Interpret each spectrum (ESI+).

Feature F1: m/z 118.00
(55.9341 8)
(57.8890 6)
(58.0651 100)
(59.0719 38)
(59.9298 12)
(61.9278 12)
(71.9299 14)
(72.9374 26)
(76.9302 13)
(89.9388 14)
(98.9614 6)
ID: Reads as inorganic or metal-containing ion. A better scan would help confirm this. Estimated probability 0.78. Retention time: 773 s.

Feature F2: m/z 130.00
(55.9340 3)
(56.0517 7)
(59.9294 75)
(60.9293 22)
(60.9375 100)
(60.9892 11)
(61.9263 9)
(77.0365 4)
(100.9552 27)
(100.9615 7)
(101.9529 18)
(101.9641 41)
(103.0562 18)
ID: Reads as inorganic or metal-containing ion. Estimated probability 0.80. Retention time: 774 s.

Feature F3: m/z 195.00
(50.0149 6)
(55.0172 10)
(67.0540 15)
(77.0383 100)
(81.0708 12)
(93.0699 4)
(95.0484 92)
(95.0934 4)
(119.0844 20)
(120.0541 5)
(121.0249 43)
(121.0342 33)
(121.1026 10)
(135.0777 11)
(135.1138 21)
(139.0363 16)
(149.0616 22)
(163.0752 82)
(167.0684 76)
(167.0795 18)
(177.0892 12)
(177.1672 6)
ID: No annotation. Retention time: 774 s.

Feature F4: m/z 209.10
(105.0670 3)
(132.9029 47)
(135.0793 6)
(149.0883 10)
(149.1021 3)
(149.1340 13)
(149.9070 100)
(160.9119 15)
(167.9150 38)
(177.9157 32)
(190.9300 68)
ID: Reads as inorganic or metal-containing ion. Estimated probability 0.80. Retention time: 774 s.

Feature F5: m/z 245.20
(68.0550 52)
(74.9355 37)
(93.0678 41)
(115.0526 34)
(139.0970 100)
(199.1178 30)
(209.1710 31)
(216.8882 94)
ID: Reads as inorganic or metal-containing ion. A better scan would help confirm this. Estimated probability 0.78. Retention time: 774 s.

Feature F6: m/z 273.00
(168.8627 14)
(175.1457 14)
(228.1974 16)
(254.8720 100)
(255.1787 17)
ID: Reads as inorganic or metal-containing ion. A better scan would help confirm this. Estimated probability 0.78. Retention time: 774 s.

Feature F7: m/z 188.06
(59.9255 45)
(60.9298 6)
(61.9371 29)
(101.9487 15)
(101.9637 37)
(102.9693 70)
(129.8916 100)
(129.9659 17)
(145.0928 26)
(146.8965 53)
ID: Reads as inorganic or metal-containing ion. Estimated probability 0.80. Retention time: 775 s.

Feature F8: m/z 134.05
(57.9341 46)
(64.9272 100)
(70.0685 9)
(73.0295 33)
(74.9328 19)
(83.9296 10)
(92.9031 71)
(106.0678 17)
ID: Reads as inorganic or metal-containing ion. A better scan would help confirm this. Estimated probability 0.78. Retention time: 775 s.

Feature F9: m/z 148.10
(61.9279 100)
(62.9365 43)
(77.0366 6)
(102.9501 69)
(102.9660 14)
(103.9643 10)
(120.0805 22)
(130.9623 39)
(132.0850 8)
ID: Reads as inorganic or metal-containing ion. Estimated probability 0.80. Retention time: 775 s.

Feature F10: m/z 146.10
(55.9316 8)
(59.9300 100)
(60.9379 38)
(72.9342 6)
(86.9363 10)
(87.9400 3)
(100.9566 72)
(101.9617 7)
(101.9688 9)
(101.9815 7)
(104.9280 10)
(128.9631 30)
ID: Reads as inorganic or metal-containing ion. Estimated probability 0.80. Retention time: 776 s.

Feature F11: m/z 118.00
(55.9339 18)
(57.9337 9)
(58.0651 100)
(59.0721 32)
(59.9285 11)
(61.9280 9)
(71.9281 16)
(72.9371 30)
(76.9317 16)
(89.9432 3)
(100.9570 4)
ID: Reads as inorganic or metal-containing ion. A better scan would help confirm this. Estimated probability 0.78. Retention time: 776 s.

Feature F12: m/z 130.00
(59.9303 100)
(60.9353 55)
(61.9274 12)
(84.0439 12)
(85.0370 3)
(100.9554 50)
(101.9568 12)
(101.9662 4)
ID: Reads as inorganic or metal-containing ion. Estimated probability 0.80. Retention time: 776 s.

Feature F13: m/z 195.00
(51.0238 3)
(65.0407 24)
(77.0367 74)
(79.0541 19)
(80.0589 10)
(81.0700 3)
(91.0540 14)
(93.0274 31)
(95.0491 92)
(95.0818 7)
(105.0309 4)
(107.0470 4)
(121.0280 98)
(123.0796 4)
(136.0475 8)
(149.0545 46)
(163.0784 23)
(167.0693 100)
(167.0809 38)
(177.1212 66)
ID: No confident match or formula. Retention time: 776 s.

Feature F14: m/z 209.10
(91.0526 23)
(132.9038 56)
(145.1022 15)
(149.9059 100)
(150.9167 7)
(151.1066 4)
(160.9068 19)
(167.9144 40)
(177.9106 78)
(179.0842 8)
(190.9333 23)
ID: Reads as inorganic or metal-containing ion. Estimated probability 0.80. Retention time: 777 s.

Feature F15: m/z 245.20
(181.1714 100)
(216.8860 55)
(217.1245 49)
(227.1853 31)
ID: Reads as inorganic or metal-containing ion. A better scan would help confirm this. Estimated probability 0.78. Retention time: 777 s.

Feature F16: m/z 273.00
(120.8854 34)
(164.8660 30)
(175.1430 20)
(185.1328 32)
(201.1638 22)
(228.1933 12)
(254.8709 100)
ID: Reads as inorganic or metal-containing ion. Estimated probability 0.80. Retention time: 777 s.

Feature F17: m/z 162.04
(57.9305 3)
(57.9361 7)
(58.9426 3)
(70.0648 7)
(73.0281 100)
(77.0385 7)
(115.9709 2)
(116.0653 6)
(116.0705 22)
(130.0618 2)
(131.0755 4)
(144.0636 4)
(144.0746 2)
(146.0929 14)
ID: Unassigned. Retention time: 777 s.

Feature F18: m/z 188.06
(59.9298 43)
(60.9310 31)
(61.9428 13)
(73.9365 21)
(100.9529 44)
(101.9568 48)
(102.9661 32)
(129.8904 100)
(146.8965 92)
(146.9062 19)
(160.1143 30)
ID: Reads as inorganic or metal-containing ion. Estimated probability 0.80. Retention time: 777 s.

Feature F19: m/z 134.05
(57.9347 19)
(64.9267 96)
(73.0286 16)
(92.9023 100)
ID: Reads as inorganic or metal-containing ion. Estimated probability 0.80. Retention time: 778 s.

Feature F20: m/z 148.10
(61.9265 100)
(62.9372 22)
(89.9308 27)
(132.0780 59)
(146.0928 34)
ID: Reads as inorganic or metal-containing ion. A better scan would help confirm this. Estimated probability 0.78. Retention time: 778 s.

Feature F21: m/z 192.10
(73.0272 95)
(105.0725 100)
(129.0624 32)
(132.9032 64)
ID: Reads as inorganic or metal-containing ion. A better scan would help confirm this. Estimated probability 0.78. Retention time: 778 s.

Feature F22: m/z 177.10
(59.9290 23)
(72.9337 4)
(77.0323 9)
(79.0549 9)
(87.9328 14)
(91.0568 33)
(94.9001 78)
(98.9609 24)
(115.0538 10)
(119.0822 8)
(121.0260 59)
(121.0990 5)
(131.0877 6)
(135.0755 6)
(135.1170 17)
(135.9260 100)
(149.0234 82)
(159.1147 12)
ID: Unknown. Retention time: 778 s.

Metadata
Mass spectrometer: ABI Sciex 5600 TripleTOF
Preparation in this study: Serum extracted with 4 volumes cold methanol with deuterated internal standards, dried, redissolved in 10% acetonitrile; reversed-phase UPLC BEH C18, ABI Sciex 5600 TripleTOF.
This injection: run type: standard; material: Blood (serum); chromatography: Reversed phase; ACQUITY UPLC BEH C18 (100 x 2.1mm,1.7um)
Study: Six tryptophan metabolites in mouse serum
